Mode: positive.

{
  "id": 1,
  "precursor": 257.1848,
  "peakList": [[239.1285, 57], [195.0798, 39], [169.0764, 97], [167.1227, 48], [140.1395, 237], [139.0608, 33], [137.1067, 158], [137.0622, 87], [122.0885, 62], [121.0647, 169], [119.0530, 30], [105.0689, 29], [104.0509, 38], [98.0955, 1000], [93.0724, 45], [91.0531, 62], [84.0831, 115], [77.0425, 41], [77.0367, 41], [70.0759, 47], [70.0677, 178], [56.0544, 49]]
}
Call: Ion C13H25N2O3+, likely [M+H]+ of C13H24N2O3; structure open. RT 5.2 min.
Peak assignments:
- 137.1067 = C8H13N2+
- 121.0647 = C8H9O+
- 98.0955 = C6H12N+

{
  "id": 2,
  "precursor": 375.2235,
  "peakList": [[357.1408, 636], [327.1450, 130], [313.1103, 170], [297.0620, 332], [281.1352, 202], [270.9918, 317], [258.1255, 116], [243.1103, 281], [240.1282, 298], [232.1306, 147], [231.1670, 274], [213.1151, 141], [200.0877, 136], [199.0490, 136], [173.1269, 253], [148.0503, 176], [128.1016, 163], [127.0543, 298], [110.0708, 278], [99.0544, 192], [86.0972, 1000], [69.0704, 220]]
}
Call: Small ions: 127.0543 C10H7+, 110.0708 C5H8N3+, 86.0972 C5H12N+, 69.0704 C5H9+. Formula: undetermined. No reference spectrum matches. RT 5.2 min.

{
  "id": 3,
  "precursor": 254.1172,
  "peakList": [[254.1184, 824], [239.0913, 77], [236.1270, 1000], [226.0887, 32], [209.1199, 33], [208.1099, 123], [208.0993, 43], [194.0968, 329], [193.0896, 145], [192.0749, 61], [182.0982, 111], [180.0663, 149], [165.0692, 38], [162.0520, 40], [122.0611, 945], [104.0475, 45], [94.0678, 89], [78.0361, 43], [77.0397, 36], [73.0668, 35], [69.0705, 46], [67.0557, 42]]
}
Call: Mass differences fit C2H4O2 to 194.0968. Small ions: 122.0611 C7H8NO+. Formula: undetermined. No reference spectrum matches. RT 5.2 min.

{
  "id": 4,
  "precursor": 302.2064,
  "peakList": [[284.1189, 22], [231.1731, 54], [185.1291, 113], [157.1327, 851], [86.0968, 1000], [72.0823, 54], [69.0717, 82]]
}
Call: Tentatively Ala-Ile-Val, CCC(C)C(NC(=O)C(C)N)C(=O)NC(C(=O)O)C(C)C or a related isomer (C14H27N3O4, [M+H]+). RT 5.2 min.
Possible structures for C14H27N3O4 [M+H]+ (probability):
- Ala-Ile-Val, CCC(C)C(NC(=O)C(C)N)C(=O)NC(C(=O)O)C(C)C (0.59)
- Ala-Leu-Val, CC(C)CC(NC(=O)C(C)N)C(=O)NC(C(=O)O)C(C)C (0.06)
- something else (0.35)
Peak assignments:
- 185.1291 = C9H17N2O2+
- 157.1327 = C8H17N2O+
- 86.0968 = C5H12N+

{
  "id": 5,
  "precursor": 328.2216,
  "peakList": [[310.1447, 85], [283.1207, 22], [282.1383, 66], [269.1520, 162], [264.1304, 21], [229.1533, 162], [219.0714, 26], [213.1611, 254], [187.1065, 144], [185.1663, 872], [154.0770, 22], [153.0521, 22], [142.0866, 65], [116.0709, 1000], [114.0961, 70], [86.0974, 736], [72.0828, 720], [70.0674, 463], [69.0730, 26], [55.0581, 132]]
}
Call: Tentatively Leu-Val-Pro, CC(C)CC(N)C(=O)NC(C(=O)N1CCCC1C(=O)O)C(C)C or a related isomer (C16H29N3O4, [M+H]+). Class: Carboxylic acids and derivatives. RT 5.2 min.
Possible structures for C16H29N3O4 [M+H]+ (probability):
- Ile-Val-Pro, CCC(C)C(N)C(=O)NC(C(=O)N1CCCC1C(=O)O)C(C)C (0.10)
- Val-Ile-Pro, CCC(C)C(NC(=O)C(N)C(C)C)C(=O)N1CCCC1C(=O)O (0.08)
- Leu-Val-Pro, CC(C)CC(N)C(=O)NC(C(=O)N1CCCC1C(=O)O)C(C)C (0.06)
- Val-Leu-Pro, CC(C)CC(NC(=O)C(N)C(C)C)C(=O)N1CCCC1C(=O)O (0.04)
- something else (0.72)
Peak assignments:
- 229.1533 = C11H21N2O3+
- 213.1611 = C11H21N2O2+
- 187.1065 = C8H15N2O3+
- 185.1663 = C10H21N2O+
- 142.0866 = C7H12NO2+
- 116.0709 = C5H10NO2+
- 86.0974 = C5H12N+

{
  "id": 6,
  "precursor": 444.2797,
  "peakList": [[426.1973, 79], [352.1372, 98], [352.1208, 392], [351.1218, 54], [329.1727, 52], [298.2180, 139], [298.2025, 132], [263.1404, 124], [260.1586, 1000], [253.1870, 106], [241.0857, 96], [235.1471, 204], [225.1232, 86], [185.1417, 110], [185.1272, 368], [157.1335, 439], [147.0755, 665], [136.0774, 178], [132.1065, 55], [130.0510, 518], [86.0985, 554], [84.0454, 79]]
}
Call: Ion C20H38N5O6+, likely [M+H]+ of C20H37N5O6; structure open. RT 5.2 min.
Peak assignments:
- 329.1727 = C15H25N2O6+
- 253.1870 = C9H25N4O4+
- 241.0857 = C15H13O3+
- 225.1232 = C11H17N2O3+
- 157.1335 = C8H17N2O+
- 130.0510 = C5H8NO3+
- 84.0454 = C4H6NO+

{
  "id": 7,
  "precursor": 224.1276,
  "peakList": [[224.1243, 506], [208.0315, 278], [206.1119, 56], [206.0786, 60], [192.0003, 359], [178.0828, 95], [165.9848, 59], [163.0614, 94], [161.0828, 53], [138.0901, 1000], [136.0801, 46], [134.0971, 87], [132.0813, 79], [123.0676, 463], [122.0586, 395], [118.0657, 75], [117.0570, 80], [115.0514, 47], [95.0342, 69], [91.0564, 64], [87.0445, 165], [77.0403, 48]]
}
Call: Small ions: 134.0971 C9H12N+, 132.0813 C9H10N+, 118.0657 C8H8N+, 87.0445 C4H7O2+. Formula: undetermined. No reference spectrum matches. RT 5.2 min.

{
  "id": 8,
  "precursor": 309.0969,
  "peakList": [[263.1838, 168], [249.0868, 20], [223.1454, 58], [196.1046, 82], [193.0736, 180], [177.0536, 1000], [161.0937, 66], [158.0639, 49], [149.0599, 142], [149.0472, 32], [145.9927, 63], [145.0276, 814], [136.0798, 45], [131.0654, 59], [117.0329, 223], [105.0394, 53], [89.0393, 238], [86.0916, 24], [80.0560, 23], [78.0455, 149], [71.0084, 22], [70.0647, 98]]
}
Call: Ion C15H17O7+, likely [M+H]+ of C15H16O7; structure open. Class: Cinnamic acids and derivatives. RT 5.2 min.
Peak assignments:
- 177.0536 = C10H9O3+
- 149.0599 = C9H9O2+
- 145.0276 = C9H5O2+
- 117.0329 = C8H5O+
- 89.0393 = C7H5+
- 78.0455 = C6H6+•

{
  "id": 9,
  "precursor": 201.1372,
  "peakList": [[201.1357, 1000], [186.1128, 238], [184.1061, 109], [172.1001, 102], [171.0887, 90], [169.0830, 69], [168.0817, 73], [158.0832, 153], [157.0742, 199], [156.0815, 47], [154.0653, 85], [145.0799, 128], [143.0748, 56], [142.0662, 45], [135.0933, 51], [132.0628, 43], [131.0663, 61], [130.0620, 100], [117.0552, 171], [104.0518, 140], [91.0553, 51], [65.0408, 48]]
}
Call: Small ions: 91.0553 C7H7+. Formula: undetermined. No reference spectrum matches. RT 5.2 min.

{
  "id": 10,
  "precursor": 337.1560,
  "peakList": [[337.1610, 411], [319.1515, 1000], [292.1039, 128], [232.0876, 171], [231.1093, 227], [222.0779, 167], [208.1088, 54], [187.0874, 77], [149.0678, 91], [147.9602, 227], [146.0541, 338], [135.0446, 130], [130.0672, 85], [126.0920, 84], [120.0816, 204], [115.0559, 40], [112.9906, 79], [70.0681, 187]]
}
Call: Small ions: 126.0920 C7H12NO+, 120.0816 C8H10N+. Formula: undetermined. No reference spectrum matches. RT 5.2 min.

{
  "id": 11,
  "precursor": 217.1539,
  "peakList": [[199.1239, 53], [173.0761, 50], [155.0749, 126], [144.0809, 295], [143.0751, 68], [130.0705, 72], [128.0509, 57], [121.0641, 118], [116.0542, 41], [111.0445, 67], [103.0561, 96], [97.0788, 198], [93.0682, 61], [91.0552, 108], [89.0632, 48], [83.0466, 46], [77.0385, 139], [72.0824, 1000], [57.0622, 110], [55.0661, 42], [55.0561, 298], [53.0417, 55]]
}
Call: Ion formula probably C10H21N2O3+. Much of the strong signal is not assigned to this ion. RT 5.3 min.

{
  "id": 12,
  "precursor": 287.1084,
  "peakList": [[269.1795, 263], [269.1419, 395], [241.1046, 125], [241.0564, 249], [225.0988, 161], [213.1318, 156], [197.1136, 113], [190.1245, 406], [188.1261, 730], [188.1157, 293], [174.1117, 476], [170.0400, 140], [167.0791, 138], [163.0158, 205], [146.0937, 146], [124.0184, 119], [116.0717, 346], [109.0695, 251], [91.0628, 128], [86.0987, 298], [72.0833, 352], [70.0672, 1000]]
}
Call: Mass differences fit CH2O2 to 241.1046. Small ions: 116.0717 C5H10NO2+. Formula: undetermined. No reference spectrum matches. RT 5.3 min.

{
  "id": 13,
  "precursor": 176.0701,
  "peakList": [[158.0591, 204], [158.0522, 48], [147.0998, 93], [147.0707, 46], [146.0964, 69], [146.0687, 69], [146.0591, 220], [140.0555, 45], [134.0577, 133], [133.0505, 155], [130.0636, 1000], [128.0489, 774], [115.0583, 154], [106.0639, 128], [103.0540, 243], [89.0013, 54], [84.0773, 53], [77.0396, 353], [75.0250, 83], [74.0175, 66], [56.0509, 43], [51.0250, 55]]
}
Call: Mass differences fit H2O to 158.0591, CH2O to 146.0591. Small ions: 128.0489 C9H6N+, 103.0540 C8H7+, 77.0396 C6H5+. Formula: undetermined. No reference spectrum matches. RT 5.3 min.

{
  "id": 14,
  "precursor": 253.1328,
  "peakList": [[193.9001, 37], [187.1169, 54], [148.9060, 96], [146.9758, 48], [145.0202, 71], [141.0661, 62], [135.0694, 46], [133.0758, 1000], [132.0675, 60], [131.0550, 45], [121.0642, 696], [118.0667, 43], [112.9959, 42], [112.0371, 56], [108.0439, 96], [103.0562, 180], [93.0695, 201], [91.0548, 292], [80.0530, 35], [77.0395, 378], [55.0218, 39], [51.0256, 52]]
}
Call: Formula candidates: C16H17N2O+ (score 0.92, explains 56%). If right, neutral C16H16N2O, [M+H]+. Assuming C16H17N2O+: main product ions: 133.0758 C8H9N2+, 121.0642 C8H9O+, 108.0439 C6H6NO+, 93.0695 C7H9+, 91.0548 C7H7+, 77.0395 C6H5+. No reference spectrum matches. RT 5.3 min.

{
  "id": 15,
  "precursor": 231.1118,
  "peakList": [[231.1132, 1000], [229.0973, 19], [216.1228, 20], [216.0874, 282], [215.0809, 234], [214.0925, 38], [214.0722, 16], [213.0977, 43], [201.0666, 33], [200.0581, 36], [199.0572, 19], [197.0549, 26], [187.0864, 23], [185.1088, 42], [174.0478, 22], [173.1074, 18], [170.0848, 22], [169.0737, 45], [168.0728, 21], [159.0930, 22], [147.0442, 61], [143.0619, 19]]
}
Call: The ion is C13H15N2O2+. This scan alone may not settle the call. RT 5.3 min.

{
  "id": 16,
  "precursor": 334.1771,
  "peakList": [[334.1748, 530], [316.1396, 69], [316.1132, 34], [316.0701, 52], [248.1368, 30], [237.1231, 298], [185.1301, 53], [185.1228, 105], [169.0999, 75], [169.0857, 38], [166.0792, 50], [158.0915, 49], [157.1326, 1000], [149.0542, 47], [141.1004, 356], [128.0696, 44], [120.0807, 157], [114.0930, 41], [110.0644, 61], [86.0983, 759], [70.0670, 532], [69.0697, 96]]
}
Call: Small ions: 120.0807 C8H10N+, 69.0697 C5H9+. Formula: undetermined. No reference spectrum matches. RT 5.3 min.

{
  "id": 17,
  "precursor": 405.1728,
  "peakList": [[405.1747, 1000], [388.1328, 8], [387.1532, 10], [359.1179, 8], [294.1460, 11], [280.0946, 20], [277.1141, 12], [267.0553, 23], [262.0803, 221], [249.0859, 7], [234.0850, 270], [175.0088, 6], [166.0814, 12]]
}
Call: Ion C17H26N4NaO6+, likely [M+Na]+ of C17H26N4O6; structure open. Class: Carboxylic acids and derivatives. This ion alone may not settle the call. RT 5.3 min.
Peak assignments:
- 405.1747 = C17H26N4NaO6+ precursor
- 294.1460 = C14H20N3O4+
- 262.0803 = C10H13N3NaO4+
- 234.0850 = C9H13N3NaO3+
- 166.0814 = C4H12N3O4+

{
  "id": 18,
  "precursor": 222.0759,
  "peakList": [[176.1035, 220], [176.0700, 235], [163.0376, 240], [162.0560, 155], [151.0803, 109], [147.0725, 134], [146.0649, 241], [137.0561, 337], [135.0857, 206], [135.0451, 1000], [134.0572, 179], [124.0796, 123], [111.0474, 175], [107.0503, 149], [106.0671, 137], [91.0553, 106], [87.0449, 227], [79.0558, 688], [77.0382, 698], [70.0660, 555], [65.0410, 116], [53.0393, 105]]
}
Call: Ion C11H12NO4+, likely [M+H]+ of C11H11NO4; structure open. RT 5.3 min.
Peak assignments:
- 176.0700 = C10H10NO2+
- 162.0560 = C9H8NO2+
- 135.0451 = C8H7O2+
- 107.0503 = C7H7O+
- 91.0553 = C7H7+
- 87.0449 = C4H7O2+
- 77.0382 = C6H5+
- 70.0660 = C4H8N+
- 53.0393 = C4H5+

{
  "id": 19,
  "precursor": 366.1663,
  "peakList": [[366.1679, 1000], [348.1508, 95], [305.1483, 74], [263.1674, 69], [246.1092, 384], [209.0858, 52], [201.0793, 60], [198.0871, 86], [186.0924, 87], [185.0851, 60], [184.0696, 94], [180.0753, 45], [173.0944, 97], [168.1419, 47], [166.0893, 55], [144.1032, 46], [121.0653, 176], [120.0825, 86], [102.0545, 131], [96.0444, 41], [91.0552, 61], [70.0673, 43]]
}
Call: Ion formula probably C20H25NNaO4+. RT 5.3 min.
Peak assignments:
- 366.1679 = C20H25NNaO4+ precursor
- 263.1674 = C19H21N+•
- 246.1092 = C12H17NNaO3+
- 201.0793 = C12H11NO2+•
- 186.0924 = C12H12NO+
- 173.0944 = C10H14NaO+
- 121.0653 = C8H9O+
- 102.0545 = C4H8NO2+
- 96.0444 = C5H6NO+
- 91.0552 = C7H7+

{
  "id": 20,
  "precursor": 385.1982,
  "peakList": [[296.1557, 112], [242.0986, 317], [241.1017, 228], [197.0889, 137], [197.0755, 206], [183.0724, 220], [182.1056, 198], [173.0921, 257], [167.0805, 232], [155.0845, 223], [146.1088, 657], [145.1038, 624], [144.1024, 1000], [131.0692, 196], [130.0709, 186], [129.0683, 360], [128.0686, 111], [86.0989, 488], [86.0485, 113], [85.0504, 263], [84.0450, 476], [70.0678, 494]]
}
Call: Ion formula probably C17H27N4O6+. What was isolated is the M+2 isotope of that ion. RT 5.3 min.

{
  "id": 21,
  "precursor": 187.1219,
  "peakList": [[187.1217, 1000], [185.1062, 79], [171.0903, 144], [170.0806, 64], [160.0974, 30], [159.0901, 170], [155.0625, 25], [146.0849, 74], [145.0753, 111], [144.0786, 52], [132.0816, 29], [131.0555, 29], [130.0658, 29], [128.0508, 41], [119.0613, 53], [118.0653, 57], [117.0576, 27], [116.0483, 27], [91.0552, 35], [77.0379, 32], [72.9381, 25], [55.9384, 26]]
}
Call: Ion C12H15N2+, likely [M+H]+ of C12H14N2; structure open. RT 5.3 min.

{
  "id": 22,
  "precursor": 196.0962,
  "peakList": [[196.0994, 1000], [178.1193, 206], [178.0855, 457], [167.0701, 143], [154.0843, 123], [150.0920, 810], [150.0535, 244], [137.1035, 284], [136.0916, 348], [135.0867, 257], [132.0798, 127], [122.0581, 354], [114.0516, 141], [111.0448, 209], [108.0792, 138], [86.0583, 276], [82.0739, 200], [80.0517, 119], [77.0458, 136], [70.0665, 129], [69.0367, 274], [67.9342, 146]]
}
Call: Mass differences fit H2O to 178.0855, CH2O2 to 150.0920, CH2O2 + H2O to 132.0798. Small ions: 150.0920 C9H12NO+, 111.0448 C6H7O2+. Formula: undetermined. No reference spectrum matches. RT 5.3 min.

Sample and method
Source given for the study: vinegar
MS platform: Agilent 5977B,  TripleTOF5600
Sample: material: commercial vinegar
Title: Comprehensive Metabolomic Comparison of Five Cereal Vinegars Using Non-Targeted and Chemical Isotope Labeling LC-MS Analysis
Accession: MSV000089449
